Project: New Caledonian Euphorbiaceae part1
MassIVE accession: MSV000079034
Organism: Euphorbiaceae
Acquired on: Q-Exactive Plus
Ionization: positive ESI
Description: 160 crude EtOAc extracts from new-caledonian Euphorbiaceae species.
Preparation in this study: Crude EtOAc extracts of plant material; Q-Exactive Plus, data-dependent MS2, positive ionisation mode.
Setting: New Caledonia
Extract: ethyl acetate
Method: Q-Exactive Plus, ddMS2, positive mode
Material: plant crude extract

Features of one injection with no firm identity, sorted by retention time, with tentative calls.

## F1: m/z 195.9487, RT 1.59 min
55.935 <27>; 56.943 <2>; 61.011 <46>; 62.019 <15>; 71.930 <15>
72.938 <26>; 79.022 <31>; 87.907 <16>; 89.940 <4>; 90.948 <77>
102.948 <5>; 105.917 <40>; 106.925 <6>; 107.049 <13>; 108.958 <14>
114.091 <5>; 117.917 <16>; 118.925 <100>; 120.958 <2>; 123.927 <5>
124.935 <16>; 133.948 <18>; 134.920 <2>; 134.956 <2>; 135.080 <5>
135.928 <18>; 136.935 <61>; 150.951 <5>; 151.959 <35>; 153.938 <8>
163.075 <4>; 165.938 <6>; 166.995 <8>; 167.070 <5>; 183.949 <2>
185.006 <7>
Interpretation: Reads as inorganic or metal-containing ion. Estimated probability 0.80.

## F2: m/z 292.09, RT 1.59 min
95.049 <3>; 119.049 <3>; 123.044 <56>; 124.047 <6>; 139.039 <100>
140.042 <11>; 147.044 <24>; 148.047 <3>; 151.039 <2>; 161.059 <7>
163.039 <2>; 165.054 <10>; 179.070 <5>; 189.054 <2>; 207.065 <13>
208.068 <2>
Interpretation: Likely epicatechin, Oc1cc(O)c2c(c1)OC(c1ccc(O)c(O)c1)C(O)C2 (C15H14O6, [M+H]+). What was isolated is the M+1 isotope of that ion. Estimated probability 0.78.

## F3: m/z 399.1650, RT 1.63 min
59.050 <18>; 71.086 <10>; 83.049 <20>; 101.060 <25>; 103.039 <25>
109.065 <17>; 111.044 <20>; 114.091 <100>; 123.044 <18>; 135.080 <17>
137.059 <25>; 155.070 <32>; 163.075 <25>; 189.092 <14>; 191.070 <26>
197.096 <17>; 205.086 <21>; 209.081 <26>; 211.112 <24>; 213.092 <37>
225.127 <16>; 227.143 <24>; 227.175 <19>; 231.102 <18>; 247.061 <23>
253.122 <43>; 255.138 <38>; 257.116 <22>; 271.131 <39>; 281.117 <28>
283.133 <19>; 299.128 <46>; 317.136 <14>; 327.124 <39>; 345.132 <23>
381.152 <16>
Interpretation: By mass alone: 155.070 C8H11O3+, 123.044 C7H7O2+, 114.091 C6H12NO+, 111.044 C6H7O2+, 109.065 C7H9O+, 103.039 C4H7O3+, 101.060 C5H9O2+, 83.049 C5H7O+, 71.086 C5H11+, 59.050 C3H7O+. No formula scored well. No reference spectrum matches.

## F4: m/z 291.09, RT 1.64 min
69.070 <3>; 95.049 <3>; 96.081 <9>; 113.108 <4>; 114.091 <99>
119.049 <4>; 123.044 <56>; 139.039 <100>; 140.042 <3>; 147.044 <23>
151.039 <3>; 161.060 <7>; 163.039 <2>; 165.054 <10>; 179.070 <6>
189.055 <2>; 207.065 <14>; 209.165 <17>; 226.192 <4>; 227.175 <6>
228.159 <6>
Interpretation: By mass alone: 139.039 C7H7O3+, 123.044 C7H7O2+, 96.081 C6H10N+. No formula scored well. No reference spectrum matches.

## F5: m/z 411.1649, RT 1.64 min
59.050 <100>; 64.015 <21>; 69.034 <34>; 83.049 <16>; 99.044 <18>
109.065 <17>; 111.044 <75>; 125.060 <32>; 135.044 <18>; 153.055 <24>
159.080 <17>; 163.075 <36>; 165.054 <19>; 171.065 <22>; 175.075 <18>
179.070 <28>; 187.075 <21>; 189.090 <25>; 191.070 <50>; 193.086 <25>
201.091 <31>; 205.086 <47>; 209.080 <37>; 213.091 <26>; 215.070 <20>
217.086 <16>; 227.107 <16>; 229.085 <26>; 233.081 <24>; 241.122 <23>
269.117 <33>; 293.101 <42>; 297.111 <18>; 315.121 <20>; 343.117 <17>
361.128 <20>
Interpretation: By mass alone: 153.055 C8H9O3+, 125.060 C7H9O2+, 111.044 C6H7O2+, 109.065 C7H9O+, 99.044 C5H7O2+, 83.049 C5H7O+, 69.034 C4H5O+, 59.050 C3H7O+. No formula scored well. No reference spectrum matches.

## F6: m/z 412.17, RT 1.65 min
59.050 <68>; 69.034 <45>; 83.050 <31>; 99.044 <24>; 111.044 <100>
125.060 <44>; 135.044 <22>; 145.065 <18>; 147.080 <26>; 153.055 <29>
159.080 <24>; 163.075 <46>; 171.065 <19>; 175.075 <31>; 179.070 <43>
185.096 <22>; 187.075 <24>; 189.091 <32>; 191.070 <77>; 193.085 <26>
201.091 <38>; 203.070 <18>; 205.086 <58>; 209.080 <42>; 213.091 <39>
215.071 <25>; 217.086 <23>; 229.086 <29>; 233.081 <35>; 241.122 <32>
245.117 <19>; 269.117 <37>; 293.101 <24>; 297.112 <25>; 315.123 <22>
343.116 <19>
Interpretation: By mass alone: 153.055 C8H9O3+, 125.060 C7H9O2+, 111.044 C6H7O2+, 99.044 C5H7O2+, 83.050 C5H7O+, 69.034 C4H5O+, 59.050 C3H7O+. No formula scored well. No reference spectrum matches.

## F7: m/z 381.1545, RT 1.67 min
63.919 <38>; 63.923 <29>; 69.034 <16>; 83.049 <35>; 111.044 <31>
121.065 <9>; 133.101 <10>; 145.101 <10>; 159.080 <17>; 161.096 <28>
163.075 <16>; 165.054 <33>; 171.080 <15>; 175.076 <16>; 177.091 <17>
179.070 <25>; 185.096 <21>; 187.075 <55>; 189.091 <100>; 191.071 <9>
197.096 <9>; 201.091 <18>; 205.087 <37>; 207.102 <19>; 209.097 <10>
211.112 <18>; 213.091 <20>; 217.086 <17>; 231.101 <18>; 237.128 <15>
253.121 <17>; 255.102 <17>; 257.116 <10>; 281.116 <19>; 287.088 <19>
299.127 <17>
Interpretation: By mass alone: 145.101 C11H13+, 121.065 C8H9O+, 111.044 C6H7O2+, 83.049 C5H7O+, 69.034 C4H5O+. No formula scored well. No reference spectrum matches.

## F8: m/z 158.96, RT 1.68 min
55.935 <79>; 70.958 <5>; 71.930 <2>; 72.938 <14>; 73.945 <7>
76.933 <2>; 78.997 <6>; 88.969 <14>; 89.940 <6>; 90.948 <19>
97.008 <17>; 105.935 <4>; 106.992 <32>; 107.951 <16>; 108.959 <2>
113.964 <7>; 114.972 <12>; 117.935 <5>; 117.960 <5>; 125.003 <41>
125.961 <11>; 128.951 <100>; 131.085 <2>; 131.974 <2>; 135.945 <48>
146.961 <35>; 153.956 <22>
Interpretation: Reads as inorganic or metal-containing ion. Estimated probability 0.80.

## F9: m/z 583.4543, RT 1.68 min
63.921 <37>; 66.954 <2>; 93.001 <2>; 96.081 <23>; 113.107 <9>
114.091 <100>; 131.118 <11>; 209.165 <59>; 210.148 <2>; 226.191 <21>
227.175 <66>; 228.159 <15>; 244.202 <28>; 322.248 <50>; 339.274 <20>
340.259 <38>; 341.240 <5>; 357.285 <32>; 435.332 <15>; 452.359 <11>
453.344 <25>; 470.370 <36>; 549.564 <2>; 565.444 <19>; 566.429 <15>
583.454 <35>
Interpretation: By mass alone: 114.091 C6H12NO+, 113.107 C6H13N2+, 96.081 C6H10N+. No formula scored well. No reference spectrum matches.

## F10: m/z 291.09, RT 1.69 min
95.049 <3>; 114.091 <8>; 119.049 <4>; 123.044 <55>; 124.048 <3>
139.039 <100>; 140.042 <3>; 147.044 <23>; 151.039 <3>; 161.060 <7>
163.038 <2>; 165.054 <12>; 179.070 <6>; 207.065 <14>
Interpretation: By mass alone: 139.039 C7H7O3+, 123.044 C7H7O2+. No formula scored well. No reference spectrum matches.

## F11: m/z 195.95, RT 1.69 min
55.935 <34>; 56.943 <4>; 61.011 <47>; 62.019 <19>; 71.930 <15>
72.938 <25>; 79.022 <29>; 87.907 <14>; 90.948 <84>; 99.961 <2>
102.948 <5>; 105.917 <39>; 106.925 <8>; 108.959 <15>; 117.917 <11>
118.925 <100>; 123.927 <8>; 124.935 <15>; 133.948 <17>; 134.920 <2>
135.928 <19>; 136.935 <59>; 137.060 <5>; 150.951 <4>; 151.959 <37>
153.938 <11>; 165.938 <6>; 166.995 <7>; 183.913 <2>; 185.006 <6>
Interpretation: Reads as inorganic or metal-containing ion. Estimated probability 0.80.

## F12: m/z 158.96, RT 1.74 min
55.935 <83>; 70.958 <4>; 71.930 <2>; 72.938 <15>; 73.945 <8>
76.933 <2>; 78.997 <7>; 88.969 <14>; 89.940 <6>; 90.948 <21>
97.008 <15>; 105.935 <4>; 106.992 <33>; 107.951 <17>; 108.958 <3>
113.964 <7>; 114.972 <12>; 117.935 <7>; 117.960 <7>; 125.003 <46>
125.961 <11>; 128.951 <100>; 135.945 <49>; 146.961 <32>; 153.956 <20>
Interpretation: Reads as inorganic or metal-containing ion. Estimated probability 0.80.

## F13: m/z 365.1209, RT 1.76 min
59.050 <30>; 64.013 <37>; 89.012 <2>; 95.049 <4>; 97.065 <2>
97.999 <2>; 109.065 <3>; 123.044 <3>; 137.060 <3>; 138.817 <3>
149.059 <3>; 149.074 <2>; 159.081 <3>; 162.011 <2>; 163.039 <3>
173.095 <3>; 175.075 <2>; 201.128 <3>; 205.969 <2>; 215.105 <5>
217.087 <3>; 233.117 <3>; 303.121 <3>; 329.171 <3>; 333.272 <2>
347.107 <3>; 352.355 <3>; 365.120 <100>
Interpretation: By mass alone: 109.065 C7H9O+, 97.065 C6H9O+, 95.049 C6H7O+, 59.050 C3H7O+. No formula scored well. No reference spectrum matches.

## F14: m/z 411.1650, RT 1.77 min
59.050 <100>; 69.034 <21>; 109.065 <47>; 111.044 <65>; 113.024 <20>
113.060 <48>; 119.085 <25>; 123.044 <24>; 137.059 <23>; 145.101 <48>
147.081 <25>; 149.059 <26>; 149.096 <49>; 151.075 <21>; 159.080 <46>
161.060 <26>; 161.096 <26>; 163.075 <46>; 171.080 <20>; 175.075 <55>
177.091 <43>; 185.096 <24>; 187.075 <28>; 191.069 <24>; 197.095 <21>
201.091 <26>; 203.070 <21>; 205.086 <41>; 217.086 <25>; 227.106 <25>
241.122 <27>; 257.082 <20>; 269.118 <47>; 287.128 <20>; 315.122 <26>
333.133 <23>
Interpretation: By mass alone: 149.096 C10H13O+, 145.101 C11H13+, 123.044 C7H7O2+, 119.085 C9H11+, 113.060 C6H9O2+, 113.024 C5H5O3+, 111.044 C6H7O2+, 109.065 C7H9O+, 69.034 C4H5O+, 59.050 C3H7O+. No formula scored well. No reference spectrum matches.

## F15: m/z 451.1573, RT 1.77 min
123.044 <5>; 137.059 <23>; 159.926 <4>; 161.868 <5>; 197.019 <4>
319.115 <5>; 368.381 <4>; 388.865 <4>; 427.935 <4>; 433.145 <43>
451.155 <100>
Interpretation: No formula scored well. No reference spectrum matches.

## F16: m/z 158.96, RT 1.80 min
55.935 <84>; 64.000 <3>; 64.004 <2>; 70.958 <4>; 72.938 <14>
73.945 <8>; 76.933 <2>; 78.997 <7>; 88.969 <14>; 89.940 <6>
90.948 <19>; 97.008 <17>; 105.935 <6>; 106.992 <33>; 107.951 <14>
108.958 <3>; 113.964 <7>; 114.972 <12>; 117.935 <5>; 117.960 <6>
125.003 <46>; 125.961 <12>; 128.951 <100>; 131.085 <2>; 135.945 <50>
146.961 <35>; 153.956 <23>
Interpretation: Reads as inorganic or metal-containing ion. Estimated probability 0.80.
